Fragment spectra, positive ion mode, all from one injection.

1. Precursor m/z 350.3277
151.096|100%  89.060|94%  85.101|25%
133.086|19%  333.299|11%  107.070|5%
[M+NH4]+ of C19H40O4; a weak lead is 2-[2-(2-tridecoxyethoxy)ethoxy]ethanol, CCCCCCCCCCCCCOCCOCCOCCO or something close to it. Class: Organooxygen compounds. RT 333 s.
Peak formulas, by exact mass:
333.299: C19H41O4+ loss of NH3
151.096: C6H15O4+ loss of C13H29N
107.070: C4H11O3+
85.101: C6H13+
Chance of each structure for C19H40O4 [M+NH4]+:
0.57 2-[2-(2-tridecoxyethoxy)ethoxy]ethanol, CCCCCCCCCCCCCOCCOCCOCCO
0.43 something else

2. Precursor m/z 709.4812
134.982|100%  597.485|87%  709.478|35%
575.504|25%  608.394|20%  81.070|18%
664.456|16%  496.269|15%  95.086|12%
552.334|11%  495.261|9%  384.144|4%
C38H71NaO8P+; most likely C38H71O8P as [M+Na]+. No structure assigned. Class: Glycerophospholipids. RT 335 s.
Peak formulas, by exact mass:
709.478: C38H71NaO8P+ precursor
134.982: CH5NaO4P+
95.086: C7H11+
81.070: C6H9+
Chance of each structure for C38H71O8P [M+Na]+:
0.30 CCCCCC=CCC=CCCCCCCCC(=O)OC(COC(=O)CCCCCCCCCCCCCCC)COP(=O)(O)OC
0.05 CCCC=CCC=CCCCCCCCC(=O)OC(COC(=O)CCCCCCCCCCCCCCCCC)COP(=O)(O)OC
0.05 CCCCCCC=CCC=CCCCCCCCC(=O)OC(COC(=O)CCCCCCCCCCCCCC)COP(=O)(O)OC
0.04 CCCCC=CCCCCCCCC(=O)OCC(COP(=O)(O)OC)OC(=O)CCCCCCCCCC=CCCCCCCCC
0.03 CCCCC=CCC=CCCCCCCCC(=O)OC(COC(=O)CCCCCCCCCCCCCCCC)COP(=O)(O)OC
0.53 something else

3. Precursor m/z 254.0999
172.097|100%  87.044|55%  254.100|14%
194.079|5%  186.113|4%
Tentatively 2-[acetyl(2-acetyloxyethyl)amino]ethyl acetate, CC(=O)OCCN(CCOC(C)=O)C(C)=O (C10H17NO5, [M+Na]+). Class: Carboxylic acids and derivatives. RT 338 s.
Peak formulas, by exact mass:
254.100: C10H17NNaO5+ precursor
194.079: C8H13NNaO3+ loss of C2H4O2
186.113: C9H16NO3+ loss of CHNaO2
172.097: C8H14NO3+ loss of C2H3NaO2
87.044: C4H7O2+ loss of C6H10NNaO3
Chance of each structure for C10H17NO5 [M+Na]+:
0.65 2-[acetyl(2-acetyloxyethyl)amino]ethyl acetate, CC(=O)OCCN(CCOC(C)=O)C(C)=O
0.35 something else

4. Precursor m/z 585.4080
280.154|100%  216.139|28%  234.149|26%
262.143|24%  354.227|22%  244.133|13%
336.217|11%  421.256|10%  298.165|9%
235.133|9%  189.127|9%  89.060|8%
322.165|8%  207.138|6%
Fragments with one fitting formula: 89.060 C4H9O2+. RT 340 s.

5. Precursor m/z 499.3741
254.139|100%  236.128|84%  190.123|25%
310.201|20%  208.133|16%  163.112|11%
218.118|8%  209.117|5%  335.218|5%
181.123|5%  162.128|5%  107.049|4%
Tentative composition C27H51N2O6+. RT 341 s.
Peak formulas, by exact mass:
335.218: C15H31N2O6+ loss of C12H20
310.201: C17H28NO4+ loss of C10H23NO2
254.139: C13H20NO4+
236.128: C13H18NO3+
218.118: C13H16NO2+
209.117: C12H17O3+
208.133: C12H18NO2+
190.123: C12H16NO+
181.123: C11H17O2+
163.112: C11H15O+
162.128: C11H16N+
107.049: C7H7O+

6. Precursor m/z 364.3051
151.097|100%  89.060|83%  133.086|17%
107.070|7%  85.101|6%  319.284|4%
[M+NH4]+ of C19H38O5; a weak lead is 2-[2-(2-dodecoxyethoxy)ethoxy]ethyl formate, CCCCCCCCCCCCOCCOCCOCCOC=O or something close to it. RT 341 s.
Peak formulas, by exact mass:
319.284: C18H39O4+ loss of CH3NO
151.097: C6H15O4+
107.070: C4H11O3+
85.101: C6H13+
Chance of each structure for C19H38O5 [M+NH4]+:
0.60 2-[2-(2-dodecoxyethoxy)ethoxy]ethyl formate, CCCCCCCCCCCCOCCOCCOCCOC=O
0.40 something else

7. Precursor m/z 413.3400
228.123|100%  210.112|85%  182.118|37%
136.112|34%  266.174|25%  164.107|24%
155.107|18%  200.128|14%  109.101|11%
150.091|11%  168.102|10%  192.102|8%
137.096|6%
Tentative composition C23H45N2O4+. A better scan would help confirm this. RT 341 s.
Peak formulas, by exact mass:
228.123: C11H18NO4+ loss of C12H27N
210.112: C11H16NO3+
200.128: C10H18NO3+
192.102: C11H14NO2+
182.118: C10H16NO2+
168.102: C9H14NO2+
164.107: C10H14NO+
155.107: C9H15O2+
150.091: C9H12NO+
137.096: C9H13O+
136.112: C9H14N+
109.101: C8H13+

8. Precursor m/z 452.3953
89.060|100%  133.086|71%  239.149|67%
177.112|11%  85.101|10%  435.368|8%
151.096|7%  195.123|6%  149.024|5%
[M+NH4]+ of C24H50O6; probably CCCCCCCCCCCCCCOCCOCCOCCOCCOCCO or a near isomer. Class: Organooxygen compounds. RT 342 s.
Peak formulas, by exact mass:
435.368: C24H51O6+ loss of NH3
239.149: C10H23O6+
195.123: C8H19O5+
151.096: C6H15O4+
85.101: C6H13+
Chance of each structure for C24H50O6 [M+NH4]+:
0.74 CCCCCCCCCCCCCCOCCOCCOCCOCCOCCO
0.26 something else

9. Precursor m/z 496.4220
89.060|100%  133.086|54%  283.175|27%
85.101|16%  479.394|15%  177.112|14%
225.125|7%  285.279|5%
C26H58NO7+; most likely C26H54O7 as [M+NH4]+. No structure assigned. A better scan would help confirm this. RT 342 s.
Peak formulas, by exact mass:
479.394: C26H55O7+ loss of NH3
283.175: C12H27O7+
85.101: C6H13+
Chance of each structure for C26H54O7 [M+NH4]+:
0.25 3,6,9,12,15,18-Hexaoxadotriacontan-1-ol, CCCCCCCCCCCCCCOCCOCCOCCOCCOCCOCCO
0.05 CCCCCCCCCCCCC(C)OCCOCCOCCOCCOCCOCCO (in silico)
0.70 something else

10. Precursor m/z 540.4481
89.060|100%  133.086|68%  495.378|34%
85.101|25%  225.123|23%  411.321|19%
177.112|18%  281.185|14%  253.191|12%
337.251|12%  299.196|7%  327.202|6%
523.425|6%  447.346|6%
C28H62NO8+; most likely C28H58O8 as [M+NH4]+. No structure assigned. Class: Organooxygen compounds. RT 342 s.
Peak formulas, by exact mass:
327.202: C14H31O8+
85.101: C6H13+
Chance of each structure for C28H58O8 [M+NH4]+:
0.54 CCCCCCCCCCCCCCOCCOCCOCCOCCOCCOCCOCCO
0.46 something else

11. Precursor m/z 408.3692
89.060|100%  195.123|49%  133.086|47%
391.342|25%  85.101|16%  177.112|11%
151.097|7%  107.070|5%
[M+NH4]+ of C22H46O5; a weak lead is 2-[2-[2-(2-tetradecoxyethoxy)ethoxy]ethoxy]ethanol, CCCCCCCCCCCCCCOCCOCCOCCOCCO or something close to it. Class: Organooxygen compounds. RT 342 s.
Peak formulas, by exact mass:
391.342: C22H47O5+ loss of NH3
195.123: C8H19O5+
151.097: C6H15O4+
107.070: C4H11O3+
85.101: C6H13+
Chance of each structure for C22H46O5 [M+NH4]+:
0.69 2-[2-[2-(2-tetradecoxyethoxy)ethoxy]ethoxy]ethanol, CCCCCCCCCCCCCCOCCOCCOCCOCCO
0.31 something else

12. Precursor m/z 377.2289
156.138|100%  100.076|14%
Ranked ion formulas (unconfirmed): C17H33N2O7+ 0.53. If C17H33N2O7+: fragment formulas: 156.138 C9H18NO+, 100.076 C5H10NO+. RT 342 s.

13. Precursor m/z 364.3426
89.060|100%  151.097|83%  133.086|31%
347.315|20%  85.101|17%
[M+NH4]+ of C20H42O4; a weak lead is 2-[2-(2-tetradecoxyethoxy)ethoxy]ethanol, CCCCCCCCCCCCCCOCCOCCOCCO or something close to it. Class: Organooxygen compounds. RT 344 s.
Peak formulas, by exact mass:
347.315: C20H43O4+ loss of NH3
151.097: C6H15O4+
85.101: C6H13+
Chance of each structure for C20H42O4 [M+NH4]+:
0.61 2-[2-(2-tetradecoxyethoxy)ethoxy]ethanol, CCCCCCCCCCCCCCOCCOCCOCCO
0.39 something else

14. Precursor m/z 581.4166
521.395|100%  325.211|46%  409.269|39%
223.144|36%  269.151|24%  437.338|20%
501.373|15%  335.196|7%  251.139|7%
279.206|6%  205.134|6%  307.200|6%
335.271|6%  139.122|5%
Neutral losses: C2H4O2 to 521.395. Ranked ion formulas (unconfirmed): C32H57N2O7+ 0.61. If C32H57N2O7+: assigned ions: 521.395 C30H53N2O5+, 437.338 C25H45N2O4+, 409.269 C22H37N2O5+, 335.271 C20H35N2O2+, 335.196 C18H27N2O4+, 325.211 C17H29N2O4+, 279.206 C16H27N2O2+, 269.151 C13H21N2O4+, 251.139 C13H19N2O3+, 223.144 C12H19N2O2+, 205.134 C12H17N2O+, 139.122 C8H15N2+. RT 345 s.

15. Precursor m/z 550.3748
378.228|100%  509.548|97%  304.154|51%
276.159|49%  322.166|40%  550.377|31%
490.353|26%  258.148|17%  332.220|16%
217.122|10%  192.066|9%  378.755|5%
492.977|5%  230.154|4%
Tentative composition C31H52NO7+. RT 346 s.
Peak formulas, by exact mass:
550.377: C31H52NO7+ precursor
490.353: C29H48NO5+ loss of C2H4O2
378.228: C21H32NO5+ loss of C10H20O2
322.166: C17H24NO5+
304.154: C17H22NO4+
276.159: C16H22NO3+
258.148: C16H20NO2+
230.154: C15H20NO+
217.122: C14H17O2+
192.066: C10H10NO3+

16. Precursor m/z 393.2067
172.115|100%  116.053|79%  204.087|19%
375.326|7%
C18H37N2OS3+; most likely C18H36N2OS3 as [M+H]+. No structure assigned. RT 347 s.
Peak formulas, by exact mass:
204.087: C9H18NS2+ loss of C9H19NOS
172.115: C9H18NS+
116.053: C5H10NS+
Chance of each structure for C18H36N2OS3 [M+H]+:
0.10 CCCCN(CCCC)C(=O)SSC(=S)N(CCCC)CCCC (in silico)
0.05 CCCCN(CCCC)C(=S)S(=O)C(=S)N(CCCC)CCCC (in silico)
0.85 something else

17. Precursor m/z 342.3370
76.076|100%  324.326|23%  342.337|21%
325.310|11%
[M+H]+ of C21H43NO2; a weak lead is N-(2-hydroxypropyl)octadecanamide, CCCCCCCCCCCCCCCCCC(=O)NCC(C)O or something close to it. Class: Fatty Acyls. RT 348 s.
Peak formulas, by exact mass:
342.337: C21H44NO2+ precursor
325.310: C21H41O2+ loss of NH3
324.326: C21H42NO+ loss of H2O
76.076: C3H10NO+
Chance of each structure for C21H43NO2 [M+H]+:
0.58 N-(2-hydroxypropyl)octadecanamide, CCCCCCCCCCCCCCCCCC(=O)NCC(C)O
0.42 something else

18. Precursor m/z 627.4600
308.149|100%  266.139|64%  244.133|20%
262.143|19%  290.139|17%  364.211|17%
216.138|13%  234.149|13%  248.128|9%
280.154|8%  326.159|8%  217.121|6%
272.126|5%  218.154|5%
Tentative composition C37H64NaO6+. This ion alone may not settle the call. Much of the strong signal is not assigned to this ion. RT 349 s.

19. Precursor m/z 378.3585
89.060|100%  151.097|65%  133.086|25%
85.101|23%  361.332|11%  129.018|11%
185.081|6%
[M+NH4]+ of C21H44O4; a weak lead is 2-[2-(2-pentadecoxyethoxy)ethoxy]ethanol, CCCCCCCCCCCCCCCOCCOCCOCCO or something close to it. Class: Organooxygen compounds. RT 350 s.
Peak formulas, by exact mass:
361.332: C21H45O4+ loss of NH3
151.097: C6H15O4+
85.101: C6H13+
Chance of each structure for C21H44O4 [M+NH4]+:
0.65 2-[2-(2-pentadecoxyethoxy)ethoxy]ethanol, CCCCCCCCCCCCCCCOCCOCCOCCO
0.35 something else

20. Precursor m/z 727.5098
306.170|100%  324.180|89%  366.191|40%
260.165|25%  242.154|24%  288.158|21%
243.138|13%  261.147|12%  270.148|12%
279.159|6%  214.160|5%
Tentative composition C40H73NO8P+. What was isolated is the M+1 isotope of that ion. RT 351 s.

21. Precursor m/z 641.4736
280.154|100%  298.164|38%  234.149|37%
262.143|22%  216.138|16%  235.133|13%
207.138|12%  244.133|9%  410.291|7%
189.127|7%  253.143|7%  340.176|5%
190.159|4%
Tentative composition C35H65N2O8+. RT 351 s.
Peak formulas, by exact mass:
410.291: C23H40NO5+
340.176: C17H26NO6+
298.164: C15H24NO5+
280.154: C15H22NO4+
262.143: C15H20NO3+
253.143: C14H21O4+
244.133: C15H18NO2+
235.133: C14H19O3+
234.149: C14H20NO2+
216.138: C14H18NO+
207.138: C13H19O2+
190.159: C13H20N+
189.127: C13H17O+

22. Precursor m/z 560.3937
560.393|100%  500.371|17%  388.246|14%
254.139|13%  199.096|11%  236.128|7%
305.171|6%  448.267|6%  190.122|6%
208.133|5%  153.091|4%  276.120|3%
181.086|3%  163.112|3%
Tentative composition C31H55NNaO6+. This ion alone may not settle the call. RT 353 s.
Peak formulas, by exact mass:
560.393: C31H55NNaO6+ precursor
500.371: C29H51NNaO4+ loss of C2H4O2
448.267: C23H39NNaO6+ loss of C8H16
388.246: C21H35NNaO4+ loss of C10H20O2
305.171: C16H26NaO4+
276.120: C13H19NNaO4+
254.139: C13H20NO4+
236.128: C13H18NO3+
208.133: C12H18NO2+
199.096: C10H15O4+
190.122: C12H16NO+
181.086: C10H13O3+
163.112: C11H15O+
153.091: C9H13O2+

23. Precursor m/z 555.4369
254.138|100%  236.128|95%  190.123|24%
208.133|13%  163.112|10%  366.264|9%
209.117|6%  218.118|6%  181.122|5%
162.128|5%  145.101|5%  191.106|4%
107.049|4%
Tentative composition C31H59N2O6+. RT 354 s.
Peak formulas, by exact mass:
366.264: C21H36NO4+ loss of C10H23NO2
254.138: C13H20NO4+
236.128: C13H18NO3+
218.118: C13H16NO2+
209.117: C12H17O3+
208.133: C12H18NO2+
191.106: C12H15O2+
190.123: C12H16NO+
181.122: C11H17O2+
163.112: C11H15O+
162.128: C11H16N+
145.101: C11H13+
107.049: C7H7O+

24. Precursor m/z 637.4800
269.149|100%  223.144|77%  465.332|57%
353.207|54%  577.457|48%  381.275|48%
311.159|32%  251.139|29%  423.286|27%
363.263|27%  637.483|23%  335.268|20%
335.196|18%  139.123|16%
C36H65N2O7+; most likely C36H64N2O7 as [M+H]+. No structure assigned. This ion alone may not settle the call. RT 355 s.
Peak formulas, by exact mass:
637.483: C36H65N2O7+ precursor
577.457: C34H61N2O5+ loss of C2H4O2
465.332: C26H45N2O5+ loss of C10H20O2
423.286: C23H39N2O5+
381.275: C21H37N2O4+
363.263: C21H35N2O3+
353.207: C18H29N2O5+
335.268: C20H35N2O2+
335.196: C18H27N2O4+
311.159: C15H23N2O5+
269.149: C13H21N2O4+
251.139: C13H19N2O3+
223.144: C12H19N2O2+
139.123: C8H15N2+

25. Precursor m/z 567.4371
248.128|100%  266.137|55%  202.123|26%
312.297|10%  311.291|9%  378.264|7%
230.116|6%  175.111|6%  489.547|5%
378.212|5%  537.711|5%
Tentative composition C32H59N2O6+. RT 357 s.
Peak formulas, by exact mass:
378.264: C22H36NO4+ loss of C10H23NO2
266.137: C14H20NO4+
248.128: C14H18NO3+
202.123: C13H16NO+
175.111: C12H15O+

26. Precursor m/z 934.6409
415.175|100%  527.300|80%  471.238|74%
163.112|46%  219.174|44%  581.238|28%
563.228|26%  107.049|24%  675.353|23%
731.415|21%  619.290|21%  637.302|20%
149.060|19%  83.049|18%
Likely CC(C)(C)c1cc(CCC(=O)OCC(CO)(COC(=O)CCc2cc(C(C)(C)C)c(O)c(C(C)(C)C)c2)COC(=O)CCc2cc(C(C)(C)C)c(O)c(C(C)(C)C)c2)cc(C(C)(C)C)c1O (C56H84O10, [M+NH4]+). RT 358 s.
Peak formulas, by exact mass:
637.302: C36H45O10+
581.238: C32H37O10+
527.300: C31H43O7+
471.238: C27H35O7+
415.175: C23H27O7+
219.174: C15H23O+ (*Cc1cc(C(C)(C)C)c(O)c(C(C)(C)C)c1)
163.112: C11H15O+
149.060: C9H9O2+
107.049: C7H7O+ hydroxybenzyl
83.049: C5H7O+
Chance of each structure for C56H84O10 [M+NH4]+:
0.75 CC(C)(C)c1cc(CCC(=O)OCC(CO)(COC(=O)CCc2cc(C(C)(C)C)c(O)c(C(C)(C)C)c2)COC(=O)CCc2cc(C(C)(C)C)c(O)c(C(C)(C)C)c2)cc(C(C)(C)C)c1O
0.25 something else

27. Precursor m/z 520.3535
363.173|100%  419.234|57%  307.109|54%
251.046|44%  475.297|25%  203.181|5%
Tentatively bis(2,4-ditert-butylphenyl) ethyl phosphate, CCOP(=O)(Oc1ccc(C(C)(C)C)cc1C(C)(C)C)Oc1ccc(C(C)(C)C)cc1C(C)(C)C (C30H47O4P, [M+NH4]+). RT 360 s.
Peak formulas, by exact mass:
475.297: C28H44O4P+ loss of C2H7N
419.234: C24H36O4P+ loss of C6H15N
363.173: C20H28O4P+ loss of C10H23N
307.109: C16H20O4P+
251.046: C12H12O4P+
Chance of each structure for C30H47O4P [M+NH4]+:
0.65 bis(2,4-ditert-butylphenyl) ethyl phosphate, CCOP(=O)(Oc1ccc(C(C)(C)C)cc1C(C)(C)C)Oc1ccc(C(C)(C)C)cc1C(C)(C)C
0.35 something else

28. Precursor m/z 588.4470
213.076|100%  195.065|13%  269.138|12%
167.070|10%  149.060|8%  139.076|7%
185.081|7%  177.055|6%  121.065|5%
C32H62NO8+; most likely C32H58O8 as [M+NH4]+. No structure assigned. Class: Carboxylic acids and derivatives. RT 363 s.
Peak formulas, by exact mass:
269.138: C14H21O5+
213.076: C10H13O5+
195.065: C10H11O4+
185.081: C9H13O4+
177.055: C10H9O3+
167.070: C9H11O3+
149.060: C9H9O2+
139.076: C8H11O2+
121.065: C8H9O+
Chance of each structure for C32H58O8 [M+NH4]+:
0.27 tris(2-ethylhexyl) 2-acetyloxypropane-1,2,3-tricarboxylate, CCCCC(CC)COC(=O)CC(CC(=O)OCC(CC)CCCC)(OC(C)=O)C(=O)OCC(CC)CCCC
0.73 something else

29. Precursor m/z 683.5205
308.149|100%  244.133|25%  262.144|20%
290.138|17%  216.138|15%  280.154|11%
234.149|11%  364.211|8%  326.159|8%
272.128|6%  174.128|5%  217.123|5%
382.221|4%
Tentative composition C38H71N2O8+. RT 364 s.
Peak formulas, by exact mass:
382.221: C20H32NO6+
364.211: C20H30NO5+
326.159: C16H24NO6+
308.149: C16H22NO5+
290.138: C16H20NO4+
280.154: C15H22NO4+
272.128: C16H18NO3+
262.144: C15H20NO3+
244.133: C15H18NO2+
234.149: C14H20NO2+
217.123: C14H17O2+
216.138: C14H18NO+
174.128: C12H16N+

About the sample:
Mass spectrometer: Q-Exactive
Run type: blank
Title: Corn Time Laps II
Tags: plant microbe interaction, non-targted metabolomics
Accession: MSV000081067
